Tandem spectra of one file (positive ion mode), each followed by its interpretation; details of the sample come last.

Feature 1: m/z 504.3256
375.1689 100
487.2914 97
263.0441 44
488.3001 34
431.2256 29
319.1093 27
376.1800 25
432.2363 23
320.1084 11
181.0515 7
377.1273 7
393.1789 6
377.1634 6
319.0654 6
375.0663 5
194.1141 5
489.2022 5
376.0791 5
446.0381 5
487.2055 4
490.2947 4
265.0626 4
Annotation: Best ion formula, uncertain: C29H47NO4P+. This ion alone may not settle the call. Retention 411 s.

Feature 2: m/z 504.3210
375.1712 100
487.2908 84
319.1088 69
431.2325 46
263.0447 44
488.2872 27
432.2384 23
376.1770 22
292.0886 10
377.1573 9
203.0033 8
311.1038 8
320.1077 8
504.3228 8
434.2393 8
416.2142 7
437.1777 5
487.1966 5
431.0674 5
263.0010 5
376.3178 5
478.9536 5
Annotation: Best ion formula, uncertain: C29H47NO4P+. Retention 412 s.

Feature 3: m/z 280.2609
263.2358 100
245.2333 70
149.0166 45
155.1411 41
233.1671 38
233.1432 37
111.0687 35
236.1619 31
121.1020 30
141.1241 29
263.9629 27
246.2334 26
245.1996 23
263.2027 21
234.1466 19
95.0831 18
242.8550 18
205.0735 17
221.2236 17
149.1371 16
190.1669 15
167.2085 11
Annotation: Mass differences fit NH3 to 263.2358. Best ion formula, uncertain: C18H34NO+. A better scan would help confirm this. Retention 414 s.

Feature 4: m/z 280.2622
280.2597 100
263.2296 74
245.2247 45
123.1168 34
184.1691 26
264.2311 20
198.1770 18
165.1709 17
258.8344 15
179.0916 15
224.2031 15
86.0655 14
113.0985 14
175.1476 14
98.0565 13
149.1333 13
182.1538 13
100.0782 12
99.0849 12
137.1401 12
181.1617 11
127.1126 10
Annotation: Mass differences fit H2O + NH3 to 245.2247. Best ion formula, uncertain: C18H34NO+. Retention 414 s.

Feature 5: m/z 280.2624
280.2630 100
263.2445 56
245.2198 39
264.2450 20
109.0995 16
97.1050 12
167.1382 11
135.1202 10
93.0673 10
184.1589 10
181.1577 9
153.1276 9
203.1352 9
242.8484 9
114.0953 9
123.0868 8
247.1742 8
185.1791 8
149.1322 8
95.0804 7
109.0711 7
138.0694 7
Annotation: Best ion formula, uncertain: C18H34NO+. Retention 415 s.

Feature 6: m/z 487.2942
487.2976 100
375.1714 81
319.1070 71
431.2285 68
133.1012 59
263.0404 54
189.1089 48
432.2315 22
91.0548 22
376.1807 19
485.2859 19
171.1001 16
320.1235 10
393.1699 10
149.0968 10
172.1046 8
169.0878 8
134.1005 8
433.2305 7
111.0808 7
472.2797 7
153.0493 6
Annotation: Mass differences fit C4H8 to 431.2285. Best ion formula, uncertain: C29H44O4P+. A better scan would help confirm this. Retention 417 s.

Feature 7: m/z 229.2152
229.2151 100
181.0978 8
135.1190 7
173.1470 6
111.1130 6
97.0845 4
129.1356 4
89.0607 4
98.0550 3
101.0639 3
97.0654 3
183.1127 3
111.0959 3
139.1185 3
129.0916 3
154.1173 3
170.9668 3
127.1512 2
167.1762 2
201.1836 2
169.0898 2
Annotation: Mass differences fit C2H4 to 201.1836. Best ion formula, uncertain: C14H29O2+. Retention 419 s.

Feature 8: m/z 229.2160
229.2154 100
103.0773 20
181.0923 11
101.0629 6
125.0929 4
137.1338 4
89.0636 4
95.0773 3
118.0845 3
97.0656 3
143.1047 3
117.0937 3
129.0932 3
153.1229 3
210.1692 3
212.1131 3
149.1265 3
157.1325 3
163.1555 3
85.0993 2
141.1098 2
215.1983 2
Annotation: Ion formula C14H29O2+; adduct and structure open. A better scan would help confirm this. Retention 422 s.

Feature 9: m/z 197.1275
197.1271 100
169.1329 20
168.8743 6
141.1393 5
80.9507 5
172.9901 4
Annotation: Mass differences fit CO to 169.1329. C10H17N2O2+; most likely C10H16N2O2 as [M+H]+. No structure assigned. Retention 440 s.

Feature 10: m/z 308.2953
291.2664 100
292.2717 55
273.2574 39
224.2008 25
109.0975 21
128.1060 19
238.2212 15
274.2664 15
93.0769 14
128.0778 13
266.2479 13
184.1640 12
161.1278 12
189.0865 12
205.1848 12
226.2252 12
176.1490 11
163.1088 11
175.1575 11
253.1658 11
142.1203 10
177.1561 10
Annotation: Mass differences fit H2O + NH3 to 273.2574, C3H6 to 266.2479. Best ion formula, uncertain: C20H38NO+. Retention 447 s.

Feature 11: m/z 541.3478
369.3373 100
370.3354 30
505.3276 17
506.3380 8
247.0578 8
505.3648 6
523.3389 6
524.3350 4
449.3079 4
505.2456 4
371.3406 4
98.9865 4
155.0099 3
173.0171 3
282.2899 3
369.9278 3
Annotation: Mass differences fit 2 H2O to 505.3276. A weak lead: LPG 20:0, C26H53O9P, [M+H]+. Retention 457 s.

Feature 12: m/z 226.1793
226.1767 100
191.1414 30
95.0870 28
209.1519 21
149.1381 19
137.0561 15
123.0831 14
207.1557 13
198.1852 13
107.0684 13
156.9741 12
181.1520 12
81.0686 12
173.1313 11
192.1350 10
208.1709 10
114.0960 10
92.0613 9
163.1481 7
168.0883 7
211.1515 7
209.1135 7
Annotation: Mass differences fit NH3 to 209.1519, H2O to 208.1709, CO to 198.1852, H2O + NH3 to 191.1414. Fragments with one fitting formula: 95.0870 C7H11+. Candidate ion formulas, none certain: C13H24NO2+, score 0.83. Top candidate: [M+H]+ of C13H23NO2. Retention 457 s.

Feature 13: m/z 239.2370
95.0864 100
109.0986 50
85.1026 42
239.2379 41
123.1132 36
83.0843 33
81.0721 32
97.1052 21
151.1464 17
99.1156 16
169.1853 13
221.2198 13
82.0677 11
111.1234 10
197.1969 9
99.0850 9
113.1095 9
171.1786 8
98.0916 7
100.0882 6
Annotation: C16H31O+; most likely C16H32O2 as [M+H-H2O]+. No structure assigned. Likely class: Fatty Acyls. A better scan would help confirm this. Retention 458 s.
Chance of each structure for C16H32O2 [M+H-H2O]+: Palmitic acid, CCCCCCCCCCCCCCCC(=O)O (0.26); 2,3-dimethyltetradecanoic acid, CCCCCCCCCCCC(C)C(C)C(=O)O (0.06); 3,5-dimethyl-tetradecanoic acid, CCCCCCCCCC(C)CC(C)CC(=O)O (0.03); other (0.65)

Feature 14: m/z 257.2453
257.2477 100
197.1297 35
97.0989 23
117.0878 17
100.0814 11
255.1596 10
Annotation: Ion formula C16H33O2+; adduct and structure open. A better scan would help confirm this. Retention 462 s.

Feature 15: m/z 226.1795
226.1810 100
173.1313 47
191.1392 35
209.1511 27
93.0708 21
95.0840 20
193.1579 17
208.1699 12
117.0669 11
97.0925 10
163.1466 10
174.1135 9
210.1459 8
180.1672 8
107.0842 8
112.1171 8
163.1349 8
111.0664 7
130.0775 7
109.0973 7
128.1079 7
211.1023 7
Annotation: Mass differences fit H2O to 208.1699. Best ion formula, uncertain: C13H24NO2+. Retention 464 s.

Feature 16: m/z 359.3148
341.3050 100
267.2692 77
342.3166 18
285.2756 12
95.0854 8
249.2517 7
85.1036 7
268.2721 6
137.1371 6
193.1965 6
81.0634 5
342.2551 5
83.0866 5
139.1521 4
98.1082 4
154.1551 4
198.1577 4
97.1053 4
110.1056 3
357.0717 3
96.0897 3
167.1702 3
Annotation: Mass differences fit H2O to 341.3050. A weak lead: MG 18:0, C21H42O4, [M+H]+. A better scan would help confirm this. Retention 464 s.

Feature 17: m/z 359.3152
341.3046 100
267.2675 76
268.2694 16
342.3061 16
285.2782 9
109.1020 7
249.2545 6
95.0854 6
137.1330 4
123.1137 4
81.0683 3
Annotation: Mass differences fit H2O to 341.3046. Probably MG 18:0, C21H42O4, as [M+H]+. Retention 465 s.

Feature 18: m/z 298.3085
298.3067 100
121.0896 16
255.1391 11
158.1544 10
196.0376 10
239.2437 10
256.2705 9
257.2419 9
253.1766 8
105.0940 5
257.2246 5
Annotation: Best ion formula, uncertain: C19H40NO+. A better scan would help confirm this. Retention 469 s.

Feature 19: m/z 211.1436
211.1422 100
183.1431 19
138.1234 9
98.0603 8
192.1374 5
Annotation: Best ion formula, uncertain: C11H19N2O2+. Retention 471 s.

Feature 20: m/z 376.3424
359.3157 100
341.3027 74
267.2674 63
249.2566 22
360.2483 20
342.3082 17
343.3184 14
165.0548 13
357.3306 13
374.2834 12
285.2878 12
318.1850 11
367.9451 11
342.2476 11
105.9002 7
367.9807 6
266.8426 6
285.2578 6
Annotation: Mass differences fit NH3 to 359.3157. A weak lead: MG 18:0, C21H42O4, [M+NH4]+. Retention 473 s.

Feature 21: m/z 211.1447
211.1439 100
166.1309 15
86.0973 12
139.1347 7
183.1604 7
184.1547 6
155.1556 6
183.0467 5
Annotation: Best ion formula, uncertain: C11H19N2O2+. A better scan would help confirm this. Retention 473 s.

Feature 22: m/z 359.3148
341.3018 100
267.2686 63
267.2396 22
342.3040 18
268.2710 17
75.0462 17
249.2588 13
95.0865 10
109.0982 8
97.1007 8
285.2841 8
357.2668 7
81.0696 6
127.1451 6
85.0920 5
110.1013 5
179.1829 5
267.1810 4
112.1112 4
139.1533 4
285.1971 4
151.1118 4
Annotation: Mass differences fit H2O to 341.3018. A weak lead: MG 18:0, C21H42O4, [M+H]+. A better scan would help confirm this. Retention 474 s.

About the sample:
Sample origin: Staphylococcus hominis
MS platform: maXis
Setting: healthy human skin isolate
Medium: Tryptic Soy Broth
Material: bacterial culture supernatant extract
Extract: methanol
Project: Staphylococcus healthy skin isolates
MassIVE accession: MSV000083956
